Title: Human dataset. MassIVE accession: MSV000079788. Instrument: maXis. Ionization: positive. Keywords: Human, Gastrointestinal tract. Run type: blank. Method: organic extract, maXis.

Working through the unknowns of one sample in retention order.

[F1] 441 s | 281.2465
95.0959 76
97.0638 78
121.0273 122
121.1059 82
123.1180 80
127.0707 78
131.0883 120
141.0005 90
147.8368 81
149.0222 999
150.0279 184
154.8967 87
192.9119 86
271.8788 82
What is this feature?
Best ion formula, uncertain: C18H33O2+. A better scan would help confirm this. Much of the strong signal is not assigned to this ion.

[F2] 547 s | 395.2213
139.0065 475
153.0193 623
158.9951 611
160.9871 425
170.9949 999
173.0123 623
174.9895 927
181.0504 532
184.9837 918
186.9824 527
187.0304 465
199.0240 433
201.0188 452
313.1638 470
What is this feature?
Reads as metal adduct ion. A better scan would help confirm this.

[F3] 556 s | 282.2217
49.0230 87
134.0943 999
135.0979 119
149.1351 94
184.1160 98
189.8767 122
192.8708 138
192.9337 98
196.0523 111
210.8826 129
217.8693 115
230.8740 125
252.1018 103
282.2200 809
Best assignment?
Best ion formula, uncertain: C20H28N+. Much of the strong signal is not assigned to this ion.

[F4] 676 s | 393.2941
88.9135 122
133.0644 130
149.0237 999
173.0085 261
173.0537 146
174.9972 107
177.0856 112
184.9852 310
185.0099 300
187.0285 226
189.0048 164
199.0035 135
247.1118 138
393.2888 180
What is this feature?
By mass alone: 173.0537 C6H9N2O4+.

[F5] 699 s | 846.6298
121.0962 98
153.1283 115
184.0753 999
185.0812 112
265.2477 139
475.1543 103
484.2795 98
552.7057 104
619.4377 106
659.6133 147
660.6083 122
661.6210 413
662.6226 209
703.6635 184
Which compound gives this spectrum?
By mass alone: 153.1283 C10H17O+, 121.0962 C4H13N2O2+.

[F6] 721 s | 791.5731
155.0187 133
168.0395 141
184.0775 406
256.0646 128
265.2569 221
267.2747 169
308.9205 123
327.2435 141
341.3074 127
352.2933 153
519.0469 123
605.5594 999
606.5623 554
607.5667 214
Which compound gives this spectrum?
Best ion formula, uncertain: C46H81NO7P+. The selected precursor is its M+1 isotope peak.

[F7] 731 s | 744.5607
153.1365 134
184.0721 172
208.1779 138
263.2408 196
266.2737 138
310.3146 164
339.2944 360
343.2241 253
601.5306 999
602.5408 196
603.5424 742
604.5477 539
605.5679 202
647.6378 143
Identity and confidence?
Losses from the precursor: C2H8NO4P to 603.5424.

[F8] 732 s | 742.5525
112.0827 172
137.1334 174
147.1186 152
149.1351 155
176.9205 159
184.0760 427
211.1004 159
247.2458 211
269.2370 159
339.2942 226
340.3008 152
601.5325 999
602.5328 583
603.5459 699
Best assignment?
Losses from the precursor: C2H8NO4P to 601.5325. By mass alone: 137.1334 C10H17+.

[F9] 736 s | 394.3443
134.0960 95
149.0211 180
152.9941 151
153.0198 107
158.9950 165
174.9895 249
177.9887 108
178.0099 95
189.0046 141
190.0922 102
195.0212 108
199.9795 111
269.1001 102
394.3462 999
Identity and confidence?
Best ion formula, uncertain: C28H44N+. A better scan would help confirm this. Much of the strong signal is not assigned to this ion.

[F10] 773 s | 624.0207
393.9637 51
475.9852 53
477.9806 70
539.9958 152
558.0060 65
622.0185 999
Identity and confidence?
Reads as inorganic or metal-containing ion. A better scan would help confirm this.

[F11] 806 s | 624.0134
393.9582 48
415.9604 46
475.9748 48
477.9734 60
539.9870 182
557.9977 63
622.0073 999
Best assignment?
Reads as inorganic or metal-containing ion.

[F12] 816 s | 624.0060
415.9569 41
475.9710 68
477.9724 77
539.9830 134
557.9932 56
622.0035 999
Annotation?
Reads as inorganic or metal-containing ion.

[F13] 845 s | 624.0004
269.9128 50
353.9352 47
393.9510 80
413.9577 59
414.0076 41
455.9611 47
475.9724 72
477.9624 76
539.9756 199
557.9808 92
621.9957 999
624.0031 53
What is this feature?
Reads as inorganic or metal-containing ion.

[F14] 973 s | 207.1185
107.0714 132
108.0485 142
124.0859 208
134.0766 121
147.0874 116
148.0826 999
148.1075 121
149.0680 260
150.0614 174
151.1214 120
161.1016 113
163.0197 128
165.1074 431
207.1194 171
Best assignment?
Losses from the precursor: C2H2O to 165.1074.

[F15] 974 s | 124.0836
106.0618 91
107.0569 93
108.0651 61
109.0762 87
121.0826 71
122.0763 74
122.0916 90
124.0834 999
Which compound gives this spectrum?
Best ion formula, uncertain: C4H11N3Na+. A better scan would help confirm this.

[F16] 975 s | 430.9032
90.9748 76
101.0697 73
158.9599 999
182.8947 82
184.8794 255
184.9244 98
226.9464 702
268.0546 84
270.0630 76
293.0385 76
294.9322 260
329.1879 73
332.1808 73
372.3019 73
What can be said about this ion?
By mass alone: 101.0697 C4H9N2O+.

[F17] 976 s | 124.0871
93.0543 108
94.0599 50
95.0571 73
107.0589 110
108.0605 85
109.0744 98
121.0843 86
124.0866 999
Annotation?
C6H10N3+; most likely C6H9N3 as [M+H]+. No structure assigned.

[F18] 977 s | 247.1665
107.0599 101 C6H7N2+ (C6H12N4 lost)
124.0865 999 C6H10N3+ (C6H9N3 lost)
125.0892 117
148.0874 390 C8H10N3+ (C4H9N3 lost)
149.0886 66
165.1144 131 C8H13N4+ (C4H6N2 lost)
189.1156 67
Best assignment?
Best ion formula, uncertain: C12H19N6+.

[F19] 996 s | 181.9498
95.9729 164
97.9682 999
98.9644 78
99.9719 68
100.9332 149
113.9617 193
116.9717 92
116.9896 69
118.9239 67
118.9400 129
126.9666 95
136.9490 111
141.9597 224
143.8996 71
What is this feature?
Reads as inorganic or metal-containing ion.

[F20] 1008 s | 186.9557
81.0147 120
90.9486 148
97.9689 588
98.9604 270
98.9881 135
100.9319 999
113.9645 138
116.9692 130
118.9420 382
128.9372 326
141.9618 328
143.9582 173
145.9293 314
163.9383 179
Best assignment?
Reads as inorganic or metal-containing ion. A better scan would help confirm this.
